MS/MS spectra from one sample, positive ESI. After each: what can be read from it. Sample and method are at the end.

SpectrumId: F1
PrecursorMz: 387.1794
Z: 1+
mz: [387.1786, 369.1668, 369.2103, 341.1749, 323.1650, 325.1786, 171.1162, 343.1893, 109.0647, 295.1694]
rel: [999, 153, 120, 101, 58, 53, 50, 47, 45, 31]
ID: By mass alone: 171.1162 C13H15+. Eluted at 7.2 min.

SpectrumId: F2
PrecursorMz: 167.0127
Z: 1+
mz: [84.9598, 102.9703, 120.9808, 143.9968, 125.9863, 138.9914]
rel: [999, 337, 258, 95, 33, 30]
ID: Likely inorganic or metal-containing ion. Confidence 0.80. Eluted at 7.6 min.

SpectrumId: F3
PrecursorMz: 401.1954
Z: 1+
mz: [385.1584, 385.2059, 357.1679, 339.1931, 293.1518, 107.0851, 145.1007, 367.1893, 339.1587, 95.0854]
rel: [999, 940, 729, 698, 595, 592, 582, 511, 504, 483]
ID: By mass alone: 107.0851 C8H11+, 95.0854 C7H11+. Eluted at 7.1 min.

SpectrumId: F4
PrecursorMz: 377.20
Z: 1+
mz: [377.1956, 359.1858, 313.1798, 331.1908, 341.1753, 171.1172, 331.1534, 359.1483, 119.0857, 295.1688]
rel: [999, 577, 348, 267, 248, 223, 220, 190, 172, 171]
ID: Reads as calcium adduct ion (CaC17H36NO3Cl+). Confidence 0.52. Eluted at 7.3 min.

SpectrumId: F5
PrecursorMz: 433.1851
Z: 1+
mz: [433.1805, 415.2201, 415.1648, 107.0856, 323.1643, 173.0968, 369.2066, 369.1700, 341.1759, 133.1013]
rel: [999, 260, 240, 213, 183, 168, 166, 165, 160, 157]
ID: By mass alone: 133.1013 C10H13+, 107.0856 C8H11+. Eluted at 6.8 min.

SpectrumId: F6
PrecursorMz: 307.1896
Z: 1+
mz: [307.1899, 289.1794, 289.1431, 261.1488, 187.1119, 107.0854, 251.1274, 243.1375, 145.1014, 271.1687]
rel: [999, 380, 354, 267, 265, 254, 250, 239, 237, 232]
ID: By mass alone: 107.0854 C8H11+. Eluted at 7.3 min.

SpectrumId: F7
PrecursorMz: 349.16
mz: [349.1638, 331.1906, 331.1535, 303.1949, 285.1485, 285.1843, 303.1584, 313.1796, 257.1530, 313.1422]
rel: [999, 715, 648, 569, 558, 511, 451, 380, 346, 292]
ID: Reads as calcium adduct ion (CaC14H31NO4S+). Confidence 0.56. Eluted at 7.1 min.

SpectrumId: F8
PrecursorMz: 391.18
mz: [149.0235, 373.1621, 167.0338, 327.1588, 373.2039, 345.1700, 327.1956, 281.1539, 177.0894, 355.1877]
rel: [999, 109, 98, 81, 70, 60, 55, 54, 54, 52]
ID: Reads as calcium adduct ion (CaC17H34NO4Cl+). Confidence 0.56. Eluted at 7.0 min.

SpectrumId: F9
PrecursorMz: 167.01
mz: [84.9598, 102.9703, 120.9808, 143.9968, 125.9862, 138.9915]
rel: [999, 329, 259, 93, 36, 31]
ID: Reads as calcium adduct ion (CaC3H8N2O2Na+). Confidence 0.86. Eluted at 7.3 min.

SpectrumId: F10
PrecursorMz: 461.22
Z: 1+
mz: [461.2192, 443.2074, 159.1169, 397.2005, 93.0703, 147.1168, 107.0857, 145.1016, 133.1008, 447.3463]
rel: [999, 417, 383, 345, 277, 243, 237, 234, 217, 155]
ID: By mass alone: 159.1169 C12H15+, 147.1168 C11H15+, 133.1008 C10H13+, 107.0857 C8H11+, 93.0703 C7H9+. Eluted at 7.2 min.

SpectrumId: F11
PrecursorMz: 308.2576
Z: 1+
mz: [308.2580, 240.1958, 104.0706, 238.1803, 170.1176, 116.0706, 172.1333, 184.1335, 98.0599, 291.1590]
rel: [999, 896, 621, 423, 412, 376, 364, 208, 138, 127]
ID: By mass alone: 172.1333 C9H18NO2+, 116.0706 C5H10NO2+, 104.0706 C4H10NO2+. Eluted at 7.0 min.

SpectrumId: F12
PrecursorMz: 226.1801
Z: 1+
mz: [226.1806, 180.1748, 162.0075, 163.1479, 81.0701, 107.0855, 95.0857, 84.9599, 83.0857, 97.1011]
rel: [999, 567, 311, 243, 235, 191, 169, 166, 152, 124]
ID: By mass alone: 163.1479 C12H19+, 107.0855 C8H11+, 97.1011 C7H13+, 95.0857 C7H11+, 83.0857 C6H11+, 81.0701 C6H9+. Eluted at 7.3 min.

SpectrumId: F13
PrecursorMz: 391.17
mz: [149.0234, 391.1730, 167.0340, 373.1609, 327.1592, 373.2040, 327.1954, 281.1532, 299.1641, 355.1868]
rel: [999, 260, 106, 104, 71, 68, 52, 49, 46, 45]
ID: Reads as calcium adduct ion (CaC16H33NO5S+). Confidence 0.53. Eluted at 7.2 min.

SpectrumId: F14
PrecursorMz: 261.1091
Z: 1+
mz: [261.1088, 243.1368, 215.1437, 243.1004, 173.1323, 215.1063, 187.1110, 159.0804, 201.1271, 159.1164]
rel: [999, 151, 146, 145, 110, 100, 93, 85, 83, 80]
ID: By mass alone: 159.1164 C12H15+. Eluted at 7.5 min.

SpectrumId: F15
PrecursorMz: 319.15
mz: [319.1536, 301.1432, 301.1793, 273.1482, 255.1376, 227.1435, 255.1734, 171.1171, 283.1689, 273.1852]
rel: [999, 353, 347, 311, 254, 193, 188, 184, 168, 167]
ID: Unassigned. Eluted at 7.1 min.

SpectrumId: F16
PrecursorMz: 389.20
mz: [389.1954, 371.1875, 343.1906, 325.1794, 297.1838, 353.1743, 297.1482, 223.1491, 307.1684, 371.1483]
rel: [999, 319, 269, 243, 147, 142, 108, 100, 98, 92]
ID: Likely metal adduct ion. Confidence 0.61. Eluted at 7.0 min.

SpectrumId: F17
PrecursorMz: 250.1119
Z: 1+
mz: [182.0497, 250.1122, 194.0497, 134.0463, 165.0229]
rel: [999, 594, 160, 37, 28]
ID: Unassigned. Eluted at 7.1 min.

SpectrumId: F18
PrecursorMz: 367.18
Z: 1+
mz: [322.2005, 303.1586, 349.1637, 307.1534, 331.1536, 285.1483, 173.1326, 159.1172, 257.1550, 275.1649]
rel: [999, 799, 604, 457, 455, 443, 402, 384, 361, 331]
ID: By mass alone: 173.1326 C13H17+, 159.1172 C12H15+. Eluted at 7.0 min.

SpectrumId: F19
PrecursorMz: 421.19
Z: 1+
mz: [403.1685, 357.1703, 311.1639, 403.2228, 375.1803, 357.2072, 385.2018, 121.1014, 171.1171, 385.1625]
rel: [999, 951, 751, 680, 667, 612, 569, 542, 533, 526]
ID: By mass alone: 171.1171 C13H15+, 121.1014 C9H13+. Eluted at 6.9 min.

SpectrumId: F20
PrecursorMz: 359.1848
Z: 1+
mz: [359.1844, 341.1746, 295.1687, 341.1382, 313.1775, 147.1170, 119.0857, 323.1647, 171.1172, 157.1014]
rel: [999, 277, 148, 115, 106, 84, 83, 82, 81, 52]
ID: By mass alone: 171.1172 C13H15+, 147.1170 C11H15+, 119.0857 C9H11+. Eluted at 7.5 min.

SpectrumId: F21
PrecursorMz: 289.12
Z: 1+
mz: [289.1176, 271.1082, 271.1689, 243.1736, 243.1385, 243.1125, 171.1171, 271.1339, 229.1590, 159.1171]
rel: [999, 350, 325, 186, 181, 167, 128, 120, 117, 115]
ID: By mass alone: 171.1171 C13H15+, 159.1171 C12H15+. Eluted at 7.6 min.

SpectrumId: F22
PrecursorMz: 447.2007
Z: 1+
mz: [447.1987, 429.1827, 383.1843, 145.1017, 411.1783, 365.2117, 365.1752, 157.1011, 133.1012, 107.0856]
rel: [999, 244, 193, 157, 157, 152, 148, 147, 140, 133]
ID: By mass alone: 133.1012 C10H13+, 107.0856 C8H11+. Eluted at 7.2 min.

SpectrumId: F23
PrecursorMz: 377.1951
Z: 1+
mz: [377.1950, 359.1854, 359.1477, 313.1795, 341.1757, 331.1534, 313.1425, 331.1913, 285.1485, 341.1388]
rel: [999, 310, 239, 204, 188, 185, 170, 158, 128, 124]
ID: No confident match or formula. Eluted at 7.0 min.

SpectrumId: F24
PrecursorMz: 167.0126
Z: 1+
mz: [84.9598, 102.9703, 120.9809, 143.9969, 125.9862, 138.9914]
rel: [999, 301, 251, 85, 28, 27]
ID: Likely inorganic or metal-containing ion. Confidence 0.80. Eluted at 7.2 min.

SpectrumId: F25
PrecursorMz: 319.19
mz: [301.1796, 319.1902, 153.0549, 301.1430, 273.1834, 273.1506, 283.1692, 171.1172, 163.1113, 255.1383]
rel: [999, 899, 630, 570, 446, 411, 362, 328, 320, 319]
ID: By mass alone: 171.1172 C13H15+, 153.0549 C8H9O3+. Eluted at 7.5 min.

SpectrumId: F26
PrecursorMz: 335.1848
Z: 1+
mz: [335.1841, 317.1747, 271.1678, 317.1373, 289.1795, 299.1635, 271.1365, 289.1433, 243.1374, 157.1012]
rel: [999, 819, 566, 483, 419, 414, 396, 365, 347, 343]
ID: Not annotated. Eluted at 7.1 min.

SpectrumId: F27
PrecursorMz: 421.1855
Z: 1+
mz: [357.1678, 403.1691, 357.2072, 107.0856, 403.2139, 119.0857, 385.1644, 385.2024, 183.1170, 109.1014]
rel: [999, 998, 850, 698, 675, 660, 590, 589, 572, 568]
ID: By mass alone: 119.0857 C9H11+, 109.1014 C8H13+, 107.0856 C8H11+. Eluted at 7.2 min.

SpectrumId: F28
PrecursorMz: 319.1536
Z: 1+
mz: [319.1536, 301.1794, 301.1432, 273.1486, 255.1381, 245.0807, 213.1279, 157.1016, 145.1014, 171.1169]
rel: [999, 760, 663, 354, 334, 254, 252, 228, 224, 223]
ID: By mass alone: 171.1169 C13H15+. Eluted at 6.9 min.

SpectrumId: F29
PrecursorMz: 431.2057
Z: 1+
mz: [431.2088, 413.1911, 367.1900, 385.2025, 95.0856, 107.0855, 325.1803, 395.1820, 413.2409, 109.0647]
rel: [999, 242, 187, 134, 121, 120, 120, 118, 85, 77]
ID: By mass alone: 107.0855 C8H11+, 95.0856 C7H11+. Eluted at 7.4 min.

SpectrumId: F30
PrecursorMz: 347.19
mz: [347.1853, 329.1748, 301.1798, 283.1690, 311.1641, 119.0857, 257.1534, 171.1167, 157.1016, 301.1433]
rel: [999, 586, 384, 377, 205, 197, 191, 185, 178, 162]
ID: By mass alone: 171.1167 C13H15+, 119.0857 C9H11+. Eluted at 7.1 min.

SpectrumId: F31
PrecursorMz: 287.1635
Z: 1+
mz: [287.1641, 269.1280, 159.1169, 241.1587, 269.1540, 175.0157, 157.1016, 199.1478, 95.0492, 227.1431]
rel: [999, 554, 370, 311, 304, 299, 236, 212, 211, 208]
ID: By mass alone: 159.1169 C12H15+, 95.0492 C6H7O+. Eluted at 7.6 min.

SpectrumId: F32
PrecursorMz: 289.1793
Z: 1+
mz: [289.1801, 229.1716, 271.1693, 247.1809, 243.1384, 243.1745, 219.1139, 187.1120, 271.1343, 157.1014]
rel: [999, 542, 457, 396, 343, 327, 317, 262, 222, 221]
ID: No annotation. Eluted at 7.1 min.

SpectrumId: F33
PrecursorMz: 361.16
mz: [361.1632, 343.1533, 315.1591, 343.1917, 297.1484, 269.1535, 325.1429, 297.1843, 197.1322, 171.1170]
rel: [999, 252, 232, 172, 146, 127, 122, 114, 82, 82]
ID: By mass alone: 171.1170 C13H15+. Eluted at 7.0 min.

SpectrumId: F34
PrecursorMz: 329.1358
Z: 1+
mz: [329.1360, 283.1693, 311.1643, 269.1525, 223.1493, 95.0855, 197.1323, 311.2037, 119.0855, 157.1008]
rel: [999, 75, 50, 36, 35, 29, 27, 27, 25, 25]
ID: By mass alone: 119.0855 C9H11+, 95.0855 C7H11+. Eluted at 6.8 min.

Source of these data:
Source given for the study: environmental samples
MS platform: Q Exactive
Preparation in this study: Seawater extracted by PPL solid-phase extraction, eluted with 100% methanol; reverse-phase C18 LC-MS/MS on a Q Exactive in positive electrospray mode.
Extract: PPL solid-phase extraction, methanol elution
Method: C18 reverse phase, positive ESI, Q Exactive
Latitude and longitude as deposited: 34.85 N, 121.42 W
Material: seawater dissolved organic matter
Study: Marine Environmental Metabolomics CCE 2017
